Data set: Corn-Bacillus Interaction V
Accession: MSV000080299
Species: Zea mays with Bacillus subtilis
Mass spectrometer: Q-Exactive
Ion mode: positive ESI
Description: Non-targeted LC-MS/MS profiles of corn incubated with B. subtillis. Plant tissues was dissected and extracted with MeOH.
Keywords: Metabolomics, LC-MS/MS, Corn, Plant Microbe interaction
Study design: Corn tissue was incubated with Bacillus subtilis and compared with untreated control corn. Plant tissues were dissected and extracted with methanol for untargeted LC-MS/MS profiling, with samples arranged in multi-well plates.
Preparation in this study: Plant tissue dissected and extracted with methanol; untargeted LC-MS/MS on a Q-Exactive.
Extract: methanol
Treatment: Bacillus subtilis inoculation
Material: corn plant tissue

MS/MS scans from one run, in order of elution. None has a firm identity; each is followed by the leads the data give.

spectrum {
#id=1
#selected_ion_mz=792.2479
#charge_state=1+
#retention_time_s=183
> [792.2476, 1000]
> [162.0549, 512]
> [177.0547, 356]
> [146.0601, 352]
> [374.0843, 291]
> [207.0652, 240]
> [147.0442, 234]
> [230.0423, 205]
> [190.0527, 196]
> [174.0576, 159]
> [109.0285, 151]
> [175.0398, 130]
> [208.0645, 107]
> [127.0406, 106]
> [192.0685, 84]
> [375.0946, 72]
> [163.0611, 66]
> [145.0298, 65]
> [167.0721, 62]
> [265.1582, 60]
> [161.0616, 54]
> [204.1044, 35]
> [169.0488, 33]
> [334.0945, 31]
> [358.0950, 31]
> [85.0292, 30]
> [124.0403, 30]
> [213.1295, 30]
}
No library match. Formula: undetermined. Low-mass fragments fit 124.0403 C6H6NO2+, 85.0292 C4H5O2+.

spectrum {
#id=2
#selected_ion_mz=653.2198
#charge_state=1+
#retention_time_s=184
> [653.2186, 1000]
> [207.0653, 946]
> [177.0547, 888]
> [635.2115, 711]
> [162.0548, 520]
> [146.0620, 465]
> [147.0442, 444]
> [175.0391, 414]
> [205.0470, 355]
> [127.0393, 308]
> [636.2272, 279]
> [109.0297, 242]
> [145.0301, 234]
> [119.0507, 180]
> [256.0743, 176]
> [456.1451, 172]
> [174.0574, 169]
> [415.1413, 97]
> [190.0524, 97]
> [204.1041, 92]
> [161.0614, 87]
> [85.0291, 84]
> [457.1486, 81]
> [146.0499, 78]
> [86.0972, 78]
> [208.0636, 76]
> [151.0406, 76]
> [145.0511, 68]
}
Best ion formula, uncertain: C29H37N2O15+. Another ion of the same compound would help confirm this.
Peak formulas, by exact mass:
653.2186 C29H37N2O15+ (precursor)
635.2115 C29H35N2O14+ (H2O lost)
456.1451 C27H22NO6+ (C2H15NO9 lost)
415.1413 C22H23O8+
256.0743 C18H10NO+
207.0653 C11H11O4+
177.0547 C10H9O3+
175.0391 C10H7O3+
162.0548 C9H8NO2+
147.0442 C9H7O2+
127.0393 C6H7O3+
86.0972 C5H12N+
85.0291 C4H5O2+

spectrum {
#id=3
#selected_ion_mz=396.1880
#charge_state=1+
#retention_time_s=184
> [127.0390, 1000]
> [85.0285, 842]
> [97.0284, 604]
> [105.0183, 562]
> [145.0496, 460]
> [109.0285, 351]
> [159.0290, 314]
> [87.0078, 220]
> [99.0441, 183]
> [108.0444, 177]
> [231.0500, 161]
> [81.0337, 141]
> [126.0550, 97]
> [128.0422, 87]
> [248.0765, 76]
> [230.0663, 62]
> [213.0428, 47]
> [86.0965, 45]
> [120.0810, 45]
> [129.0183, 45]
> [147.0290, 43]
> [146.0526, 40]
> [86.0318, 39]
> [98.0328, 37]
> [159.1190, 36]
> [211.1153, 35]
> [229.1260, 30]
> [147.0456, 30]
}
Ion C16H30NO10+, likely [M+NH4]+ of C16H26O10; structure open.
Peak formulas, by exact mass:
248.0765 C9H14NO7+ (C7H16O3 lost)
159.0290 C6H7O5+
147.0290 C5H7O5+
145.0496 C6H9O4+
129.0183 C5H5O4+
127.0390 C6H7O3+
109.0285 C6H5O2+
105.0183 C3H5O4+
99.0441 C5H7O2+
97.0284 C5H5O2+
87.0078 C3H3O3+
85.0285 C4H5O2+
81.0337 C5H5O+
Possible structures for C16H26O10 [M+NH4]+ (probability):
CCCCCCC(=O)OC1OC(COC(=O)CC(=O)O)C(O)C(O)C1O (in silico), p=15%
something else, p=85%

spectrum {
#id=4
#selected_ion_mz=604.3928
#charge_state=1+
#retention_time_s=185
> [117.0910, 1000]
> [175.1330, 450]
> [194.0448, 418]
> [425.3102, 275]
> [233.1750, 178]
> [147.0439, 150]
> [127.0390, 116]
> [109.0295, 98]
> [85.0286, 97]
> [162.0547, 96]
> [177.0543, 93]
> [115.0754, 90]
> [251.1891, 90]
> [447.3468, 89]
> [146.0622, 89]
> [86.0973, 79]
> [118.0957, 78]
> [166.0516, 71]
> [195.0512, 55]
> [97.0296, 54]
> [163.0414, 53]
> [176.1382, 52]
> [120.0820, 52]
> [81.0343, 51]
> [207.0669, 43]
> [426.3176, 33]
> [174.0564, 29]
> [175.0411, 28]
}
Best ion formula, uncertain: C27H58NO13+.
Peak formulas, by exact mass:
425.3102 C21H45O8+ (C6H13NO5 lost)
233.1750 C12H25O4+
194.0448 C9H8NO4+
177.0543 C10H9O3+
175.1330 C9H19O3+
162.0547 C9H8NO2+
147.0439 C9H7O2+
127.0390 C6H7O3+
117.0910 C6H13O2+
115.0754 C6H11O2+
85.0286 C4H5O2+
81.0343 C5H5O+

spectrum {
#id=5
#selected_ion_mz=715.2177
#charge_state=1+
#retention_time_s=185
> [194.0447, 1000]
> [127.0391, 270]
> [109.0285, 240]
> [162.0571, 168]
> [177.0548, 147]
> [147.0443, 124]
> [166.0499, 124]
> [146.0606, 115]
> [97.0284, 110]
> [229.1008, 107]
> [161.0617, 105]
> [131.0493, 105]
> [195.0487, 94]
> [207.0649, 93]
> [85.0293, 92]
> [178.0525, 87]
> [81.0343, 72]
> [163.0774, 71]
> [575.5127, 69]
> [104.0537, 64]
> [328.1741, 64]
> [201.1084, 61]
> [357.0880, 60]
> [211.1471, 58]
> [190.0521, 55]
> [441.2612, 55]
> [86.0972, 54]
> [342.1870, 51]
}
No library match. Formula: undetermined. Low-mass fragments fit 86.0972 C5H12N+, 85.0293 C4H5O2+, 81.0343 C5H5O+.

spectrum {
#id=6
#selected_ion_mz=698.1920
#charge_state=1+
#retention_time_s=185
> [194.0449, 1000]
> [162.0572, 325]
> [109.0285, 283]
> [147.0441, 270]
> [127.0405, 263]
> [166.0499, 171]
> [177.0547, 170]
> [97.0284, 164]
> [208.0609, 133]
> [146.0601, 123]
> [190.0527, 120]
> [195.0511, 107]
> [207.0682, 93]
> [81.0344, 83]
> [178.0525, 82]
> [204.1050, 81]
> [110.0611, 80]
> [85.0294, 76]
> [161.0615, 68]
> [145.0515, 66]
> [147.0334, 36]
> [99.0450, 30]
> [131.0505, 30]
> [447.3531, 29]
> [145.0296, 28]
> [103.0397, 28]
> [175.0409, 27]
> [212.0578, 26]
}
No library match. Formula: undetermined. Low-mass fragments fit 85.0294 C4H5O2+, 81.0344 C5H5O+.

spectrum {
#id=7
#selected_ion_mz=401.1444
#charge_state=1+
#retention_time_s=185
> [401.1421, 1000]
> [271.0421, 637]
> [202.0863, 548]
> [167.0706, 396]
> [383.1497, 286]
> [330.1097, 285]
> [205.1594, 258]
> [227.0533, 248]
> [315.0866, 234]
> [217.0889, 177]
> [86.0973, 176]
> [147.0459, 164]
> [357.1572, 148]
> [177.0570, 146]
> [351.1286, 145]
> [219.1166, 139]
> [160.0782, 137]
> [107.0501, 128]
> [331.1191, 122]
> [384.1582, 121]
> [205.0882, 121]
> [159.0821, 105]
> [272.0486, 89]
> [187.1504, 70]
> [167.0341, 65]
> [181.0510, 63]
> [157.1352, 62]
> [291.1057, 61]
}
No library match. Formula: undetermined. Low-mass fragments fit 107.0501 C7H7O+, 86.0973 C5H12N+. Often a marker: 86.0973 (leucine or isoleucine immonium); isomers are possible.

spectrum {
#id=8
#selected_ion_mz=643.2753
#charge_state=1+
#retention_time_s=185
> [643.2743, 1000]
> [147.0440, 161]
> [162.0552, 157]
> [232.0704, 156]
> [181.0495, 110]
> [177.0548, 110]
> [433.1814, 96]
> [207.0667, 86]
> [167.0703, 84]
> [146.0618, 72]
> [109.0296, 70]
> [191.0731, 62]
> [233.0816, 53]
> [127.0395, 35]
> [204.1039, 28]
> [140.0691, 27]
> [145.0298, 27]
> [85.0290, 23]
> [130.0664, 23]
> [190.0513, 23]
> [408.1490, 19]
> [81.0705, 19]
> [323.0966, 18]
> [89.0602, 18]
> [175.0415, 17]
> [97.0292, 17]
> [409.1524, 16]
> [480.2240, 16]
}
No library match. Formula: undetermined. Low-mass fragments fit 127.0395 C6H7O3+, 97.0292 C5H5O2+, 89.0602 C4H9O2+, 85.0290 C4H5O2+, 81.0705 C6H9+.

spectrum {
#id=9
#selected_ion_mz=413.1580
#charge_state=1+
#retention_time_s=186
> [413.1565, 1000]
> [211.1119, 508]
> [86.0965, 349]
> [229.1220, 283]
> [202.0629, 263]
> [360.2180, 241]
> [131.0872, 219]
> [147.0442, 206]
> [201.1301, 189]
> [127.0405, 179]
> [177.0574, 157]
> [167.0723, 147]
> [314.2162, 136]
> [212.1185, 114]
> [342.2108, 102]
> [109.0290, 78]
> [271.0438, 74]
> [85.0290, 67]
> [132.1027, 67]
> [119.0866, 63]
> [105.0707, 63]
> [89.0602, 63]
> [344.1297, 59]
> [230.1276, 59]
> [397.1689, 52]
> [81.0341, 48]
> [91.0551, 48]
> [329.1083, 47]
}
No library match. Formula: undetermined. Low-mass fragments fit 132.1027 C6H14NO2+, 109.0290 C6H5O2+, 105.0707 C8H9+, 91.0551 C7H7+, 89.0602 C4H9O2+, 86.0965 C5H12N+, 85.0290 C4H5O2+, 81.0341 C5H5O+. Often a marker: 86.0965 (leucine or isoleucine immonium); isomers are possible.

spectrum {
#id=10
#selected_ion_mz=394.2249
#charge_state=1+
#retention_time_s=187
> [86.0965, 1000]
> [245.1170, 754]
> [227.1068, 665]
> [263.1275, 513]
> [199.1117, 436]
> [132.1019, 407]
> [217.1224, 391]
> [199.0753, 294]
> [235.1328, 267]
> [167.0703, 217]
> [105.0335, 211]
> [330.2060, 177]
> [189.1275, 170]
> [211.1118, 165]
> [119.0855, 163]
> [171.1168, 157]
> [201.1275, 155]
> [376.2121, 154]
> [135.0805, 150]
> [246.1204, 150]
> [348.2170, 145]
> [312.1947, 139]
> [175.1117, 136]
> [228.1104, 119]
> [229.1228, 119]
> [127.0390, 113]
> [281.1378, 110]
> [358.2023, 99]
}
Ion C21H32NO6+, likely [M+H]+ of C21H31NO6; structure open.
Peak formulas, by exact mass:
376.2121 C21H30NO5+ (H2O lost)
358.2023 C21H28NO4+ (2 H2O lost)
348.2170 C20H30NO4+ (CH2O2 lost)
330.2060 C20H28NO3+ (CH2O2 + H2O lost)
312.1947 C20H26NO2+ (CH6O4 lost)
281.1378 C15H21O5+ (C6H11NO lost)
263.1275 C15H19O4+ (C6H13NO2 lost)
245.1170 C15H17O3+ (C6H15NO3 lost)
235.1328 C14H19O3+ (C7H13NO3 lost)
229.1228 C15H17O2+ (C6H15NO4 lost)
217.1224 C14H17O2+ (C7H15NO4 lost)
211.1118 C15H15O+ (C6H17NO5 lost)
201.1275 C14H17O+ (C7H15NO5 lost)
199.1117 C14H15O+ (C7H17NO5 lost)
199.0753 C13H11O2+ (C8H21NO4 lost)
189.1275 C13H17O+
175.1117 C12H15O+
171.1168 C13H15+
167.0703 C9H11O3+
135.0805 C9H11O+
132.1019 C6H14NO2+
127.0390 C6H7O3+
119.0855 C9H11+
105.0335 C7H5O+
86.0965 C5H12N+

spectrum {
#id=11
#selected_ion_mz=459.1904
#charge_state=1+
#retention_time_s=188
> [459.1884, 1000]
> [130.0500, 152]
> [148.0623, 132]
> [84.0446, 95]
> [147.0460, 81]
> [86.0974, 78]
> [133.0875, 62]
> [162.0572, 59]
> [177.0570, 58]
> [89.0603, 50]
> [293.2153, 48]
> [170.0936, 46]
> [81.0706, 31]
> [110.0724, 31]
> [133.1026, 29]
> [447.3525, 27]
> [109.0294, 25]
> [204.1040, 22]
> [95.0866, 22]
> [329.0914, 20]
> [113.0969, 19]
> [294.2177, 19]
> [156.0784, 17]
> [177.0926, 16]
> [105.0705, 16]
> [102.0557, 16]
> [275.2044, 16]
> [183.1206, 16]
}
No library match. Formula: undetermined. Low-mass fragments fit 130.0500 C5H8NO3+, 113.0969 C7H13O+, 109.0294 C6H5O2+, 105.0705 C8H9+, 102.0557 C4H8NO2+, 89.0603 C4H9O2+, 86.0974 C5H12N+, 84.0446 C4H6NO+, 81.0706 C6H9+. Often a marker: 89.0603 (polyethylene glycol unit), 86.0974 (leucine or isoleucine immonium), 84.0446 (glutamate or glutamine fragment); isomers are possible.

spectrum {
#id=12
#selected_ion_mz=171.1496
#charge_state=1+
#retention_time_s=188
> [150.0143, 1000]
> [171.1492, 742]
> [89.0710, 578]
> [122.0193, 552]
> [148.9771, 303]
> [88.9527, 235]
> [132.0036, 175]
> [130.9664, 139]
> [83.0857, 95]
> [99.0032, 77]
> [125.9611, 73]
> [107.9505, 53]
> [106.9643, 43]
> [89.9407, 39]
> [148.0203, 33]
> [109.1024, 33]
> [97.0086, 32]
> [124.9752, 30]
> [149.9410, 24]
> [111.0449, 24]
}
Best ion formula, uncertain: C9H19N2O+. The call may need more than this one scan. Much of the strong signal is not assigned to this ion.

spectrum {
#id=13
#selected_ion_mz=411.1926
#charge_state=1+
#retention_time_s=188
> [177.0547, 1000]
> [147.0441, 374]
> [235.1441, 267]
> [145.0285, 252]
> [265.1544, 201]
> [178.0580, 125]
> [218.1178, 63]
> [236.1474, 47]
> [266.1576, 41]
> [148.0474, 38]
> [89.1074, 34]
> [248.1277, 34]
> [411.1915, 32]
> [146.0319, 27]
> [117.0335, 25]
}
[M+H]+ of C23H26N2O5, probably COc1cc(C=CC(=O)NCCCCNC(=O)C=Cc2ccc(O)cc2)ccc1O. Likely class: Cinnamic acids and derivatives.
Peak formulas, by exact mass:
411.1915 C23H27N2O5+ (precursor)
265.1544 C14H21N2O3+ (C9H6O2 lost)
235.1441 C13H19N2O2+ from *NCCCCNC(=O)C=Cc1ccc(O)cc1
218.1178 C13H16NO2+ from *CCCCNC(=O)C=Cc1ccc(O)cc1
177.0547 C10H9O3+ feruloyl acylium
147.0441 C9H7O2+ coumaroyl acylium
145.0285 C9H5O2+
Possible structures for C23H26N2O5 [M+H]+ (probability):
COc1cc(C=CC(=O)NCCCCNC(=O)C=Cc2ccc(O)cc2)ccc1O, p=72%
Coumaroyl feruloylputrescine, COc1cc(C=CC(=O)N(CCCCN)C(=O)C=Cc2ccc(O)cc2)ccc1O, p=4%
something else, p=24%

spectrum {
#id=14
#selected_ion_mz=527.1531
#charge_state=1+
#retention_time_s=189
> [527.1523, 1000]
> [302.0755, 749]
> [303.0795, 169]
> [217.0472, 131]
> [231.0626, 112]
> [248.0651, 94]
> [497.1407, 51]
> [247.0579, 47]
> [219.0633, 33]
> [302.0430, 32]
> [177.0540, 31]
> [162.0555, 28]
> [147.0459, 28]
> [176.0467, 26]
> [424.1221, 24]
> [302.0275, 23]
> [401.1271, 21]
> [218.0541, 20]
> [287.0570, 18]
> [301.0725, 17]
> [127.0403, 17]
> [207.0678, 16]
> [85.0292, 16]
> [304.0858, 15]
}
Ion C25H28NaO11+, likely [M+Na]+ of C25H28O11; structure open.
Peak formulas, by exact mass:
527.1523 C25H28NaO11+ (precursor)
497.1407 C24H26NaO10+ (CH2O lost)
302.0755 C14H15NaO6+•
248.0651 C11H13NaO5+•
247.0579 C11H12NaO5+
231.0626 C11H12NaO4+
219.0633 C10H12NaO4+
217.0472 C10H10NaO4+
177.0540 C10H9O3+

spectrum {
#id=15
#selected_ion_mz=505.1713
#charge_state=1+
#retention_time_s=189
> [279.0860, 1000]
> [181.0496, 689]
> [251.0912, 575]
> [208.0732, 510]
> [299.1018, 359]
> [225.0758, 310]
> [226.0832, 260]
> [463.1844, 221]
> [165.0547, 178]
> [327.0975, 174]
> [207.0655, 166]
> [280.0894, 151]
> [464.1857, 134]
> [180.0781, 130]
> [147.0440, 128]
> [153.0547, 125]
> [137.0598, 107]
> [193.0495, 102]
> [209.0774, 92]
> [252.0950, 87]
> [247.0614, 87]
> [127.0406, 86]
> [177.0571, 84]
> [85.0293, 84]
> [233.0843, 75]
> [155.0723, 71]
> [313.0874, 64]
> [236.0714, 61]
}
Best ion formula, uncertain: C25H29O11+.
Peak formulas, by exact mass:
279.0860 C14H15O6+
251.0912 C13H15O5+
247.0614 C13H11O5+
226.0832 C11H14O5+•
225.0758 C11H13O5+
208.0732 C11H12O4+•
207.0655 C11H11O4+
193.0495 C10H9O4+
181.0496 C9H9O4+
180.0781 C10H12O3+•
165.0547 C9H9O3+
153.0547 C8H9O3+
147.0440 C9H7O2+
137.0598 C8H9O2+
85.0293 C4H5O2+

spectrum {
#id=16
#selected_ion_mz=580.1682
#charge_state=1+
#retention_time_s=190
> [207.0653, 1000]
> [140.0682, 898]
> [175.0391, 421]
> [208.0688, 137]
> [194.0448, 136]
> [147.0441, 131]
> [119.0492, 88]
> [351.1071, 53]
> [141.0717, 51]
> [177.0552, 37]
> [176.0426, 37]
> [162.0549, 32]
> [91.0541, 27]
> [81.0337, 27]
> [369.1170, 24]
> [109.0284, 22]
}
Best ion formula, uncertain: C26H30NO14+.
Peak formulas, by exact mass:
351.1071 C17H19O8+
207.0653 C11H11O4+
194.0448 C9H8NO4+
175.0391 C10H7O3+
147.0441 C9H7O2+
119.0492 C8H7O+

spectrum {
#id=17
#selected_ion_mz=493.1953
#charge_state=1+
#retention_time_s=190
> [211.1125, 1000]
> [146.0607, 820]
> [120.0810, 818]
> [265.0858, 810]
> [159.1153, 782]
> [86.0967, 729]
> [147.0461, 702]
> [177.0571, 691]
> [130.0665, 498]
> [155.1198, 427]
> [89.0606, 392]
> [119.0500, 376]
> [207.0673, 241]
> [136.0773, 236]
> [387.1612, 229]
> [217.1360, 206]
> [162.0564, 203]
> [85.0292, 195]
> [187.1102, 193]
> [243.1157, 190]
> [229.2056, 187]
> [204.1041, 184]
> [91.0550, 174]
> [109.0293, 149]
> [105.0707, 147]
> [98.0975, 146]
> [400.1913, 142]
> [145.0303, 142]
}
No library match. Formula: undetermined. Low-mass fragments fit 120.0810 C8H10N+, 109.0293 C6H5O2+, 105.0707 C8H9+, 91.0550 C7H7+, 89.0606 C4H9O2+, 86.0967 C5H12N+, 85.0292 C4H5O2+. Often a marker: 120.0810 (phenylalanine immonium), 91.0550 (benzyl or tropylium), 89.0606 (polyethylene glycol unit); isomers are possible.

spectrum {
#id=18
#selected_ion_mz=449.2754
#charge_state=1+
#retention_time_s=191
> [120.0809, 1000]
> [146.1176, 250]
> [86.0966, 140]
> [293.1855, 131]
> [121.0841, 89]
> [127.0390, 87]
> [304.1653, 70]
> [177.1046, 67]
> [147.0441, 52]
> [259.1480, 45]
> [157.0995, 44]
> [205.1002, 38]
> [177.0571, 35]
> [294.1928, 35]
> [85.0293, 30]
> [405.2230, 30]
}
Best ion formula, uncertain: C23H37N4O5+.
Peak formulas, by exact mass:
304.1653 C16H22N3O3+ (C7H15NO2 lost)
293.1855 C16H25N2O3+ (C7H12N2O2 lost)
259.1480 C20H19+ (C3H18N4O5 lost)
147.0441 C9H7O2+
146.1176 C7H16NO2+
127.0390 C6H7O3+
120.0809 C8H10N+
86.0966 C5H12N+

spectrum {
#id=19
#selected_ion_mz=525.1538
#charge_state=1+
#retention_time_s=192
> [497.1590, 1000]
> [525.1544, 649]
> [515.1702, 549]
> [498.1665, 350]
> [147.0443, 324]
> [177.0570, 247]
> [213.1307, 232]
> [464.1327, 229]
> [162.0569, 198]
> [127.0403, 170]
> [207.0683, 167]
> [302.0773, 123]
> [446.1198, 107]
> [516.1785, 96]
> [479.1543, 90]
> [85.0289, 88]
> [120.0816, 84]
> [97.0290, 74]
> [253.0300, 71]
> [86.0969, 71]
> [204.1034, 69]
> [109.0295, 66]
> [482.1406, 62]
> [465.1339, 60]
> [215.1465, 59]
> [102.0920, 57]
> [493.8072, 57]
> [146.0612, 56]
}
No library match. Formula: undetermined. Precursor loses CO to 497.1590. Low-mass fragments fit 120.0816 C8H10N+, 102.0920 C5H12NO+, 97.0290 C5H5O2+, 86.0969 C5H12N+, 85.0289 C4H5O2+.
